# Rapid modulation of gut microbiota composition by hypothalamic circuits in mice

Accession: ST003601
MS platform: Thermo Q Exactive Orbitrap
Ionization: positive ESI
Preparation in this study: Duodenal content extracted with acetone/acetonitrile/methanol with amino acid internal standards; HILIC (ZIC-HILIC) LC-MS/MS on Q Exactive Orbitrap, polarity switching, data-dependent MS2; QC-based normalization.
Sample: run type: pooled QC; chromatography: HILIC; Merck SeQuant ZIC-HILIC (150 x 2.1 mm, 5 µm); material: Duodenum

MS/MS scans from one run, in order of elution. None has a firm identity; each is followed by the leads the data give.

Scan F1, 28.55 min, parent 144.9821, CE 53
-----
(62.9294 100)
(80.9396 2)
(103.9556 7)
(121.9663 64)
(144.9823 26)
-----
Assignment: Likely inorganic or metal-containing ion. (p = 0.80)

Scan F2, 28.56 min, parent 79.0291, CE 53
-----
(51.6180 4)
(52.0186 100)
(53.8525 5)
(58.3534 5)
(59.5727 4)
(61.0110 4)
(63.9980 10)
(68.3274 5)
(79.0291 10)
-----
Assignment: Neutral losses: HCN to 52.0186. Ion C4H3N2+, likely [M+H]+ of C4H2N2; structure open. (p = 0.97).
Chance of each structure for C4H2N2 [M+H]+: fumaronitrile, N#CC=CC#N, p=0.23 | not listed, p=0.77

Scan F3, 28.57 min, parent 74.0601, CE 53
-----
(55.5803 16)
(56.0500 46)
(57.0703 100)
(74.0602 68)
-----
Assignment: Neutral losses: H2O to 56.0500. Ion C3H8NO+, likely [M+H]+ of C3H7NO; structure open. The spectrum may be mixed.

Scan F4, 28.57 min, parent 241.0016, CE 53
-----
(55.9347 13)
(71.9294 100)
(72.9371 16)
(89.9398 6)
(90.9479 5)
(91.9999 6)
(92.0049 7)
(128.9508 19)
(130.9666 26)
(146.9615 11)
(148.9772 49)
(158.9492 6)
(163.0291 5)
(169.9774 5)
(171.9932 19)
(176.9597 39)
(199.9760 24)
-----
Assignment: Likely inorganic or metal-containing ion. (p = 0.80)

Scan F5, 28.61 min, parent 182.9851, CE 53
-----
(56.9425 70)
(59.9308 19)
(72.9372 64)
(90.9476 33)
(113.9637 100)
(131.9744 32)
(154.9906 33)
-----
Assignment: Likely inorganic or metal-containing ion. (p = 0.80)

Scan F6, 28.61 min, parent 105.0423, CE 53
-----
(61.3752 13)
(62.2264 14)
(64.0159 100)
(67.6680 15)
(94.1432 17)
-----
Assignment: Ion formula C4H6N2Na+; adduct and structure open. Another ion of the same compound would help confirm this. (p = 0.91)

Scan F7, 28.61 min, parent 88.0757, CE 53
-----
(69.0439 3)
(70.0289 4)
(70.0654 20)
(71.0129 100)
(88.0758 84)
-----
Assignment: Ion formula C4H10NO+; adduct and structure open. A better scan would help confirm this. The spectrum may be mixed.

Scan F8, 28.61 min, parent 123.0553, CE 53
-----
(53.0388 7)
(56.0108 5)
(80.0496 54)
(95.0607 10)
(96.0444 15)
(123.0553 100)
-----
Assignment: Neutral losses: HCN to 96.0444, CO to 95.0607, HNCO to 80.0496. Likely Nicotinamide, NC(=O)c1cccnc1 (C6H6N2O, [M+H]+). Likely class: Pyridines and derivatives. (p = 0.89).
Chance of each structure for C6H6N2O [M+H]+: Nicotinamide, NC(=O)c1cccnc1, p=0.89 | Isonicotinamide, NC(=O)c1ccncc1, p=0.04 | not listed, p=0.07

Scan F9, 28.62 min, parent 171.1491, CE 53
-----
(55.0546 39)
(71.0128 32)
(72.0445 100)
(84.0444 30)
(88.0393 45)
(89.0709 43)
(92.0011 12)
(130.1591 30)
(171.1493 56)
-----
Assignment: [M+H]+ of C9H18N2O; best candidate, uncertain: 3-Cyclohexyl-1,1-dimethylurea, CN(C)C(=O)NC1CCCCC1. (p = 0.58).
Chance of each structure for C9H18N2O [M+H]+: 3-Cyclohexyl-1,1-dimethylurea, CN(C)C(=O)NC1CCCCC1, p=0.58 | N,N,4,4,6-pentamethyl-5,6-dihydro-1,3-oxazin-2-amine, CC1CC(C)(C)N=C(N(C)C)O1, p=0.10 | not listed, p=0.32

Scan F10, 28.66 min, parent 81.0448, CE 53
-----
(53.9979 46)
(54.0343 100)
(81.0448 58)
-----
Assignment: Neutral losses: HCN to 54.0343. Ion C4H5N2+, likely [M+H]+ of C4H4N2; structure open. (p = 0.88).
Chance of each structure for C4H4N2 [M+H]+: Pyrimidine, c1cncnc1, p=0.29 | Pyridazine, c1ccnnc1, p=0.07 | Pyrazine, c1cnccn1, p=0.07 | not listed, p=0.57

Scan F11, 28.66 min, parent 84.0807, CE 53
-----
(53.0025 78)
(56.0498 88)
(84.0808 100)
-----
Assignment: Neutral losses: C2H4 to 56.0498. Ion formula C5H10N+; adduct and structure open. A better scan would help confirm this. (p = 0.98) The spectrum may be mixed.
Chance of each structure for C5H11NO [M+H-H2O]+: Isovaleramide, CC(C)CC(N)=O, p=0.18 | N-Butylformamide, CCCCNC=O, p=0.04 | not listed, p=0.78

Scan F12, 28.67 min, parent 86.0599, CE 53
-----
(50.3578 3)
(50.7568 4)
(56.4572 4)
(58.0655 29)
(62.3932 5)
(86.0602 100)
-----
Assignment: Neutral losses: CO to 58.0655. Ion formula C4H8NO+; adduct and structure open. A better scan would help confirm this. (p = 0.98)

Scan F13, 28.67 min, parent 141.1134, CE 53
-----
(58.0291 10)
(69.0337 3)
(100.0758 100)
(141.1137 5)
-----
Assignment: Ion formula probably C6H13N4+.

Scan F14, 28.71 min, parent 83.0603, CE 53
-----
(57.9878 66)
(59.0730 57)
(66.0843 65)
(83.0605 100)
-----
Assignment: Ion formula probably C4H7N2+. Much of the strong signal is not assigned to this ion.

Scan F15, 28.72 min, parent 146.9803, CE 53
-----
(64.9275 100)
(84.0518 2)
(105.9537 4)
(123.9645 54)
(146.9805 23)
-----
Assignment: Likely inorganic or metal-containing ion. (p = 0.80)

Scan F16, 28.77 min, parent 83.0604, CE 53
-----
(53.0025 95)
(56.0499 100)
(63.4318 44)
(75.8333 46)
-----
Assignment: Neutral losses: HCN to 56.0499. Ion C4H7N2+, likely [M+H]+ of C4H6N2; structure open. Much of the strong signal is not assigned to this ion.
